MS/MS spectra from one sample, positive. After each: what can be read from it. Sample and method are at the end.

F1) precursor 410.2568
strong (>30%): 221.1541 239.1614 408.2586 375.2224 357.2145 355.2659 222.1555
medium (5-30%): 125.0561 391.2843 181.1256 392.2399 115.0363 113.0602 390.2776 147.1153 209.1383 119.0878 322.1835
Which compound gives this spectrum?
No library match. No confident formula. Small ions: 113.0602 C6H9O2+. Elutes at 323 s.

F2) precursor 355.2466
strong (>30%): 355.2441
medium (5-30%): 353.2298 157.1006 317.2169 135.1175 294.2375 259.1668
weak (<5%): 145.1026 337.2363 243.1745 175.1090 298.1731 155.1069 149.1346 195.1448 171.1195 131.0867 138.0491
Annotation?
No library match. No confident formula. Mass differences fit H2O to 337.2363. Small ions: 155.1069 C9H15O2+, 135.1175 C10H15+. Elutes at 317 s.

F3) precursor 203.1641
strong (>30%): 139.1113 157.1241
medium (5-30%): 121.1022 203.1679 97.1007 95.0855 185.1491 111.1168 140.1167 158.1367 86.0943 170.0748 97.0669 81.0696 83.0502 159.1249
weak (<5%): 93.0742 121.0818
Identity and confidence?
C11H23O3+; most likely C11H22O3 as [M+H]+. No structure assigned. Estimated probability 0.86. Elutes at 314 s.
Fragment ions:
m/z 81.0696 C6H9+
m/z 83.0502 C5H7O+
m/z 95.0855 C7H11+
m/z 97.1007 C7H13+
m/z 111.1168 C8H15+ (C3H8O3 lost)
m/z 121.1022 C9H13+ (C2H10O3 lost)
m/z 139.1113 C9H15O+ (C2H8O2 lost)

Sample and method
Species: Mus musculus
Mass spectrometer: maXis
Study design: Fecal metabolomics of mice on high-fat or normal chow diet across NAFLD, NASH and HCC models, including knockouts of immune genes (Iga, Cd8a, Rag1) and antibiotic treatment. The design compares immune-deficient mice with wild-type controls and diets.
Treatment: high-fat diet
Antibiotics: none
Genotype: wild type
Material: feces
Method: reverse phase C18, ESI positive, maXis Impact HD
Time: 11 months
Extract: ethanol-water (9:1)
Strain: C57Bl/6
Health: NASH, obesity, HCC
Title: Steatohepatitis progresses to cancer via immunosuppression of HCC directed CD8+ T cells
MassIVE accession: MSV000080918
